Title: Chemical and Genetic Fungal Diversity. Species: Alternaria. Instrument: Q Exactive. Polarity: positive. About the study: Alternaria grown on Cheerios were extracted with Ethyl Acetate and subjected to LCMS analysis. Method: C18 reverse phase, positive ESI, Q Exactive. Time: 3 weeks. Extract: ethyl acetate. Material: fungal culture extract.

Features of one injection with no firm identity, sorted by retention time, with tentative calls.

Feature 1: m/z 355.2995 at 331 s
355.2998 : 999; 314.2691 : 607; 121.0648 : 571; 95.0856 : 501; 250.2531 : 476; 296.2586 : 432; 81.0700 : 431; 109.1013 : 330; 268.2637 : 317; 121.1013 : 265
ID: The ion is C25H39O+.
Assigned peaks: m/z 81.0700 C6H9+; m/z 95.0856 C7H11+; m/z 109.1013 C8H13+; m/z 121.0648 C8H9O+; m/z 355.2998 C25H39O+ precursor

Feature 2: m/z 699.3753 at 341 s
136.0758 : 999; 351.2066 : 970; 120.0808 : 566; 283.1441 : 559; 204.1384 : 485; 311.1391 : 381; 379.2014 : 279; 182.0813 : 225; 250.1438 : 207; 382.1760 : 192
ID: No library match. Formula candidates: C40H51N4O7+, score 0.09. Small ions: 136.0758 C8H10NO+, 120.0808 C8H10N+.

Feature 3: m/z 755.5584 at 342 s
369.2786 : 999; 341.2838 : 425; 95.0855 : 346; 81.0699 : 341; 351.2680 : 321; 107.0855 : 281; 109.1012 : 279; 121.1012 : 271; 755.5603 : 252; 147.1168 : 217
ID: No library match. Formula candidates: C43H80O8P+, score 0.80; C50H75O5+, score 0.09. Top candidate: [M+H]+ of C43H79O8P. Under C43H80O8P+: peaks explained: 369.2786 C25H37O2+, 351.2680 C25H35O+, 341.2838 C24H37O+, 147.1168 C11H15+, 109.1012 C8H13+, 107.0855 C8H11+, 95.0855 C7H11+, 81.0699 C6H9+.

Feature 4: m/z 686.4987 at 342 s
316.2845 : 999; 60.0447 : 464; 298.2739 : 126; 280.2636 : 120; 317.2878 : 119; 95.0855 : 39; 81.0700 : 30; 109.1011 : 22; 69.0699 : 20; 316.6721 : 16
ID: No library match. Formula candidates: C41H68NO7+, score 0.77. Top candidate: [M+H]+ of C41H67NO7. Under C41H68NO7+: peaks explained: 316.2845 C18H38NO3+, 298.2739 C18H36NO2+, 280.2636 C18H34NO+, 60.0447 C2H6NO+.

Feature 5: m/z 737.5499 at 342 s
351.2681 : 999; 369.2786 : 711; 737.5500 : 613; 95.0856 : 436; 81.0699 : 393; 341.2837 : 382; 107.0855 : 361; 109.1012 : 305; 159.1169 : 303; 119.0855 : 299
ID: The ion at 369.2786 would be the monomer if this is a proton-bound dimer. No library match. Formula candidates: C50H73O4+, score 0.63. Top candidate: [M+H]+ of C50H72O4. Under C50H73O4+: fragment formulas: 369.2786 C25H37O2+, 351.2681 C25H35O+, 341.2837 C24H37O+, 159.1169 C12H15+, 119.0855 C9H11+, 109.1012 C8H13+, 107.0855 C8H11+, 95.0856 C7H11+, 81.0699 C6H9+.

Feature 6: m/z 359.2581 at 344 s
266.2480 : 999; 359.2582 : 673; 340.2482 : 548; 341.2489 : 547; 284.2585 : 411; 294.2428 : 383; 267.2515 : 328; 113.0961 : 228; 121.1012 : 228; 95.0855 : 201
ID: Best ion formula, uncertain: C23H35O3+.

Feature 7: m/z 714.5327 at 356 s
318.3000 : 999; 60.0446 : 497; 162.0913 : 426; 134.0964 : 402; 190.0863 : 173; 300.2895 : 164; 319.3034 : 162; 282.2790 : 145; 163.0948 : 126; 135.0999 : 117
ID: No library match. No confident formula. Small ions: 134.0964 C9H12N+, 60.0446 C2H6NO+.

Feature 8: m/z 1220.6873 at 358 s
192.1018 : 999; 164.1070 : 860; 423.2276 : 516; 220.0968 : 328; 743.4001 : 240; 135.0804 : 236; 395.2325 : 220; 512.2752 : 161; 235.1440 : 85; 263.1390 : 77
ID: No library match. No confident formula. Small ions: 164.1070 C10H14NO+, 135.0804 C9H11O+.

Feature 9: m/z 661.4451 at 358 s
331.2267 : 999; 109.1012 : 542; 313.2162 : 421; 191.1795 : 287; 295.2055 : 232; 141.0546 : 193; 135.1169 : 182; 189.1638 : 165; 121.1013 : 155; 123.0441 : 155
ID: The ion at 331.2267 would be the monomer if this is a proton-bound dimer. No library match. Formula candidates: C42H61O6+, score 0.48. Small ions: 141.0546 C7H9O3+, 135.1169 C10H15+, 123.0441 C7H7O2+, 109.1012 C8H13+.

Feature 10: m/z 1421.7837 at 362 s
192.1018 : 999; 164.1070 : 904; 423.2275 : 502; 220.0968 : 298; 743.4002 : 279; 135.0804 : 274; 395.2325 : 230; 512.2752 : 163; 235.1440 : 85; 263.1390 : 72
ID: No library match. No confident formula. Small ions: 164.1070 C10H14NO+, 135.0804 C9H11O+.

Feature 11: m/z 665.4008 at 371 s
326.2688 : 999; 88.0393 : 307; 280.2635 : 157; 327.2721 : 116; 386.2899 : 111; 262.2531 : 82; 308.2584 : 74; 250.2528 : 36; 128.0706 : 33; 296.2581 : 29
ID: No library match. Formula candidates: C35H57N2O10+, score 0.37. Small ions: 88.0393 C3H6NO2+.

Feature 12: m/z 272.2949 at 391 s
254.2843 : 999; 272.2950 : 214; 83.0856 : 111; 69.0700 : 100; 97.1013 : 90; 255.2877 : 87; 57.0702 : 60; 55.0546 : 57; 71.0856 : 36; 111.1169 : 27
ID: A weak lead: SPB 17:0;O, C17H37NO, [M+H]+.
Assigned peaks: m/z 55.0546 C4H7+; m/z 57.0702 C4H9+; m/z 69.0700 C5H9+; m/z 83.0856 C6H11+; m/z 97.1013 C7H13+; m/z 254.2843 C17H36N+ (loss of H2O); m/z 272.2950 C17H38NO+ precursor

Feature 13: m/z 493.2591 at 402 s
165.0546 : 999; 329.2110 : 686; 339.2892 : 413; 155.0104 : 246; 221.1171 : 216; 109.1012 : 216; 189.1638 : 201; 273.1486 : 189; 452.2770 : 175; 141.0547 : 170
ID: Best ion formula, uncertain: C30H37O6+. This scan alone may not settle the call.
Assigned peaks: m/z 109.1012 C8H13+; m/z 141.0547 C7H9O3+; m/z 165.0546 C9H9O3+; m/z 189.1638 C14H21+; m/z 221.1171 C13H17O3+; m/z 273.1486 C17H21O3+; m/z 329.2110 C21H29O3+

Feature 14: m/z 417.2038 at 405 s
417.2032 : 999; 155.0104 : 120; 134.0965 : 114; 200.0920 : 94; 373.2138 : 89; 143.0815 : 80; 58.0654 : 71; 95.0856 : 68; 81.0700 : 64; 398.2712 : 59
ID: Ion C25H30NaO4+, likely [M+Na]+ of C25H30O4; structure open. This ion alone may not settle the call.
Assigned peaks: m/z 81.0700 C6H9+; m/z 95.0856 C7H11+; m/z 373.2138 C24H30NaO2+ (loss of CO2); m/z 417.2032 C25H30NaO4+ precursor

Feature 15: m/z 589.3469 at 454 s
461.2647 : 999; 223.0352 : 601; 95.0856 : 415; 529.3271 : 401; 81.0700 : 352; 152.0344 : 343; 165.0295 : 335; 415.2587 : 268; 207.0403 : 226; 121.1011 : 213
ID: Ion C32H49N2O8+, likely [M+H]+ of C32H48N2O8; structure open.
Assigned peaks: m/z 81.0700 C6H9+; m/z 95.0856 C7H11+; m/z 152.0344 C7H6NO3+; m/z 165.0295 C7H5N2O3+; m/z 207.0403 C9H7N2O4+; m/z 223.0352 C9H7N2O5+; m/z 415.2587 C24H35N2O4+; m/z 461.2647 C25H37N2O6+; m/z 529.3271 C30H45N2O6+ (loss of C2H4O2)

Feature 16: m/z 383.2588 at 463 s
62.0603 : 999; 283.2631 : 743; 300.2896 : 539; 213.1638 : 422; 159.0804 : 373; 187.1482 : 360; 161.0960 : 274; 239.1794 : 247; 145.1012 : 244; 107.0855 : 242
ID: Best ion formula, uncertain: C25H35O3+. Possibly formed in the source.
Assigned peaks: m/z 107.0855 C8H11+; m/z 145.1012 C11H13+; m/z 159.0804 C11H11O+; m/z 161.0960 C11H13O+; m/z 187.1482 C14H19+; m/z 213.1638 C16H21+; m/z 239.1794 C18H23+

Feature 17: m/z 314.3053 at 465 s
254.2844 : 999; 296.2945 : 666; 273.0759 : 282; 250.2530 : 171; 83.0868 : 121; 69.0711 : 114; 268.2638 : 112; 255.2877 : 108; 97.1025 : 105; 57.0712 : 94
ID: Ion C19H40NO2+, likely [M+H]+ of C19H39NO2; structure open.
Assigned peaks: m/z 250.2530 C17H32N+ (loss of C2H8O2); m/z 254.2844 C17H36N+ (loss of C2H4O2); m/z 268.2638 C17H34NO+ (loss of C2H6O); m/z 296.2945 C19H38NO+ (loss of H2O)

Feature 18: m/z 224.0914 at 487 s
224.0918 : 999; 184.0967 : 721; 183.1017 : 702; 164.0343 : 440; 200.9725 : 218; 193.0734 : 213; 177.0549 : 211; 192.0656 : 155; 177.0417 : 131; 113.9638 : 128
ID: Best ion formula, uncertain: C11H14NO4+.
Assigned peaks: m/z 164.0343 C8H6NO3+ (loss of C3H8O); m/z 177.0417 C9H7NO3+•; m/z 177.0549 C10H9O3+ (loss of CH5NO); m/z 192.0656 C10H10NO3+ (loss of CH4O); m/z 193.0734 C10H11NO3+•; m/z 224.0918 C11H14NO4+ precursor

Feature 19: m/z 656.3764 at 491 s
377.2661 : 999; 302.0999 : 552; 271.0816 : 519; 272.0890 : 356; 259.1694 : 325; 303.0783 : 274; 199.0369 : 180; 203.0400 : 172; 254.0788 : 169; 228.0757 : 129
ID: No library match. Formula candidates: C35H55NNaO9+, score 0.10.

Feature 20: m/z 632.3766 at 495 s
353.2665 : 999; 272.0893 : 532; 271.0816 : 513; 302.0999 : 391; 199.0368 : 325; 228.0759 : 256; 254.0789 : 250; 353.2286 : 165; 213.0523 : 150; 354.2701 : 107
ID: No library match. No confident formula.

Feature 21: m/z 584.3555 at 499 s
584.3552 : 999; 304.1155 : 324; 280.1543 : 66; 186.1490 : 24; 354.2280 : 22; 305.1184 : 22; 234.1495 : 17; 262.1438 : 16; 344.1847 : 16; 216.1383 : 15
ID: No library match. Formula candidates: C32H51NNaO7+, score 0.16.

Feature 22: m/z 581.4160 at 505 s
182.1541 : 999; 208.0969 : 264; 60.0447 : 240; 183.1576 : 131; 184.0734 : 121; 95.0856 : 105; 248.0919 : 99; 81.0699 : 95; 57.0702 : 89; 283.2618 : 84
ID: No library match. Formula candidates: C32H57N2O7+, score 0.73. Under C32H57N2O7+: fragments: 248.0919 C13H14NO4+, 208.0969 C11H14NO3+, 182.1541 C11H20NO+, 95.0856 C7H11+, 81.0699 C6H9+, 60.0447 C2H6NO+, 57.0702 C4H9+.

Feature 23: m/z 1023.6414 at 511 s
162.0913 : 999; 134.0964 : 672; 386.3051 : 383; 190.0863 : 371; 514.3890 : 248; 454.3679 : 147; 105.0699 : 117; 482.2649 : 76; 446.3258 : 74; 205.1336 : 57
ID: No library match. No confident formula. Small ions: 134.0964 C9H12N+, 105.0699 C8H9+.

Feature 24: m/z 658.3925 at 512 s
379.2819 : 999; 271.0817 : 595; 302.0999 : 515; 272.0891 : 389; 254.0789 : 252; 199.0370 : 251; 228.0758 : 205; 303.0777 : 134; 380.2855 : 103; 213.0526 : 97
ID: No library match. Formula candidates: C35H57NNaO9+, score 0.19.

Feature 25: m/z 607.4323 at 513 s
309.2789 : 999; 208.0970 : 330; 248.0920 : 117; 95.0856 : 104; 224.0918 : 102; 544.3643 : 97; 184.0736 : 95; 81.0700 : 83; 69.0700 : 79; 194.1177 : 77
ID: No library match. Formula candidates: C34H59N2O7+, score 0.30. Small ions: 95.0856 C7H11+, 81.0700 C6H9+, 69.0700 C5H9+.

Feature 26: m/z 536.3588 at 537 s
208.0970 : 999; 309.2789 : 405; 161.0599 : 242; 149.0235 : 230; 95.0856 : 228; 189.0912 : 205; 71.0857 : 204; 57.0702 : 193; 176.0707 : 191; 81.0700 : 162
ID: Ion C30H50NO7+, likely [M+H]+ of C30H49NO7; structure open.
Assigned peaks: m/z 57.0702 C4H9+; m/z 71.0857 C5H11+; m/z 81.0700 C6H9+; m/z 95.0856 C7H11+; m/z 149.0235 C8H5O3+; m/z 161.0599 C10H9O2+; m/z 176.0707 C10H10NO2+; m/z 189.0912 C12H13O2+; m/z 208.0970 C11H14NO3+; m/z 309.2789 C20H37O2+

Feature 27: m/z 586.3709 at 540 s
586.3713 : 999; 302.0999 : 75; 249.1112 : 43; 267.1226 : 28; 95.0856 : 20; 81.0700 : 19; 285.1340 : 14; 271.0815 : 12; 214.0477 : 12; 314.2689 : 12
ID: Best ion formula, uncertain: C32H53NNaO7+. This ion alone may not settle the call.
Assigned peaks: m/z 81.0700 C6H9+; m/z 95.0856 C7H11+; m/z 214.0477 C10H9NNaO3+; m/z 267.1226 C14H19O5+; m/z 271.0815 C12H15O7+; m/z 285.1340 C14H21O6+; m/z 302.0999 C14H17NNaO5+; m/z 314.2689 C18H36NO3+; m/z 586.3713 C32H53NNaO7+ precursor

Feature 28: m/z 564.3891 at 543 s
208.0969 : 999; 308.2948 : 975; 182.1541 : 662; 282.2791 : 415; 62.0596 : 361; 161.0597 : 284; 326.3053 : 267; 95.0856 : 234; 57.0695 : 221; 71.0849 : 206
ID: Best ion formula, uncertain: C32H54NO7+.
Assigned peaks: m/z 57.0695 C4H9+; m/z 62.0596 C2H8NO+; m/z 71.0849 C5H11+; m/z 95.0856 C7H11+; m/z 161.0597 C10H9O2+; m/z 182.1541 C11H20NO+; m/z 208.0969 C11H14NO3+; m/z 282.2791 C18H36NO+; m/z 308.2948 C20H38NO+; m/z 326.3053 C20H40NO2+

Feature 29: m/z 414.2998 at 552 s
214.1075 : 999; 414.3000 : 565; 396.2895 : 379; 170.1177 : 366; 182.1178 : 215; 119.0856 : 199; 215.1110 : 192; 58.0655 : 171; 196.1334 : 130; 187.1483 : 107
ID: Ion C26H40NO3+, likely [M+H]+ of C26H39NO3; structure open.
Assigned peaks: m/z 58.0655 C3H8N+; m/z 119.0856 C9H11+; m/z 170.1177 C9H16NO2+; m/z 182.1178 C10H16NO2+; m/z 187.1483 C14H19+; m/z 196.1334 C11H18NO2+; m/z 396.2895 C26H38NO2+ (loss of H2O); m/z 414.3000 C26H40NO3+ precursor
Candidates for C26H39NO3 [M+H]+, with the chance of each: CC=C(C)C1C=CC2CC(C)CC(C)C2C1C(O)=C1C(=O)C(C(C)CC)N(C)C1=O 0.28; Trichobotrysin E, CC=C(C)C1C(C)=CC2CCCC(C)C2C1C(O)=C1C(=O)C(C(C)CC)N(C)C1=O 0.17; other 0.55

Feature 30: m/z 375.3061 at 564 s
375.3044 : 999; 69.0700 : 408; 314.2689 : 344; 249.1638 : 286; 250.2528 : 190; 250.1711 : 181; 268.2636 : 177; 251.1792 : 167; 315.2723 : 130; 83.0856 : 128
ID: Best ion formula, uncertain: C28H39+.
Assigned peaks: m/z 69.0700 C5H9+; m/z 83.0856 C6H11+; m/z 249.1638 C19H21+; m/z 250.1711 C19H22+•; m/z 251.1792 C19H23+; m/z 375.3044 C28H39+ precursor
